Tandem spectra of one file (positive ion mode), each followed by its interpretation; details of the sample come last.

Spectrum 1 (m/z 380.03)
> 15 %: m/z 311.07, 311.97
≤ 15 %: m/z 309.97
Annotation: Reads as inorganic or metal-containing ion. Retention time: 2280 s. CE 35.

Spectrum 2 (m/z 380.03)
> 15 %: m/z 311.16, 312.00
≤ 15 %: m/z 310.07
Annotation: Reads as inorganic or metal-containing ion. A better scan would help confirm this. Retention time: 2272 s. CE 35.

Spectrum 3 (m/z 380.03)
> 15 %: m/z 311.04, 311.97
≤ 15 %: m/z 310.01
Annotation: Reads as inorganic or metal-containing ion. A better scan would help confirm this. Retention time: 2270 s. CE 35.

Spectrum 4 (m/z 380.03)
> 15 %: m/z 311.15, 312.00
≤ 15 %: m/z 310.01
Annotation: Reads as inorganic or metal-containing ion. A better scan would help confirm this. Retention time: 2278 s. CE 35.

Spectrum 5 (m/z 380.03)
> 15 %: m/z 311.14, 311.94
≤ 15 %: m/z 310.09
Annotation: Reads as inorganic or metal-containing ion. A better scan would help confirm this. Retention time: 2268 s. CE 35.

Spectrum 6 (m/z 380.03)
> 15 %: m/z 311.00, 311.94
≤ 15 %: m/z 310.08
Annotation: Reads as inorganic or metal-containing ion. A better scan would help confirm this. Retention time: 2274 s. CE 35.

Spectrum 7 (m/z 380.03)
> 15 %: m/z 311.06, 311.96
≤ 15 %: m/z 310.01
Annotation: Reads as inorganic or metal-containing ion. A better scan would help confirm this. Retention time: 2276 s. CE 35.

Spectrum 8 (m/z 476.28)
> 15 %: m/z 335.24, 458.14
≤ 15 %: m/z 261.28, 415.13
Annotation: Ion formula probably C23H43NO7P+. A better scan would help confirm this. Retention time: 2281 s. CE 35.

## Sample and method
Species named by the depositors: Spinacia oleracea
Mass spectrometer: LTQ-FT (Thermo Fisher Scientific)
This injection: treatment: UV cut film; organism: Spinacia oleracea; cultivar: Nihon; tissue: leaf
Repository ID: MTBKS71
